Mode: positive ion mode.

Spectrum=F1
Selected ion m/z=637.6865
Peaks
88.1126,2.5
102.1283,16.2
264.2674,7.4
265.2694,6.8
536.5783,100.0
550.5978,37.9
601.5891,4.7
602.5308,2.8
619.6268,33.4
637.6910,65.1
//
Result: Reads as inorganic or metal-containing ion. RT 532 s.

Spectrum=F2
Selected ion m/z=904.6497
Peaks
264.2698,7.3 <C18H34N+>
626.6145,7.0
644.6355,26.4 <C43H82NO2+>
661.6141,6.4 <C43H81O4+>
662.6365,8.0
719.6537,4.2 <C46H87O5+>
786.6262,6.1
806.6841,100.0 <C49H92NO7+>
824.6906,21.7
824.7187,8.3
//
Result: A weak lead: SHexCer 43:2;O2, C49H93NO11S, [M+H]+. RT 423 s.

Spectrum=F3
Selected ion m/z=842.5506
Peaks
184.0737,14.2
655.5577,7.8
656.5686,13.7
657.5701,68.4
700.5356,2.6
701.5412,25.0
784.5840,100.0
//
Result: Tentative composition C43H82NNaO11P+. This ion alone may not settle the call. RT 382 s.

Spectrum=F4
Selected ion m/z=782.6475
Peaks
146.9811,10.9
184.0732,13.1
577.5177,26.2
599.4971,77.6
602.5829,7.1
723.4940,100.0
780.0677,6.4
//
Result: Tentative composition C46H88NO8+. RT 400 s.

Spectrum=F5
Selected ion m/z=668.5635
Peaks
266.2820,6.2
385.2739,100.0 <C25H37O3+>
604.6188,2.2
619.5654,2.2
632.6373,2.9
649.6261,2.6
650.6345,47.7
651.5292,8.5
//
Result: Tentative composition C43H74NO4+. RT 477 s.

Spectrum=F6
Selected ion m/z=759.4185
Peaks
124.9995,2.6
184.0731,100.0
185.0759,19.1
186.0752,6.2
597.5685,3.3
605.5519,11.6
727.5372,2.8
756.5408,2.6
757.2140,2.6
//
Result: Tentative formulas, best first: C42H60N2NaO9+ (65% of fragment height). RT 402 s.

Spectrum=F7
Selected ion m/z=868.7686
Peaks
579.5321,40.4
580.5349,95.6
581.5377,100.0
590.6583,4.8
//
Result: Tentative composition C53H103O8+. What was isolated is the M+1 isotope of that ion. RT 655 s.

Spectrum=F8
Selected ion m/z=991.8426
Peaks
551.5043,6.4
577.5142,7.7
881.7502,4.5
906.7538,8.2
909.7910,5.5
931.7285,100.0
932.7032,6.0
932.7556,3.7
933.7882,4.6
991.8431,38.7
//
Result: Tentative composition C63H111N2O6+. This ion alone may not settle the call. RT 633 s.

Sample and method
Species: Mus musculus
Sample: treatment: control diet; time: 16 weeks of age; material: dorsal root ganglia; strain: C57BL/6
Study: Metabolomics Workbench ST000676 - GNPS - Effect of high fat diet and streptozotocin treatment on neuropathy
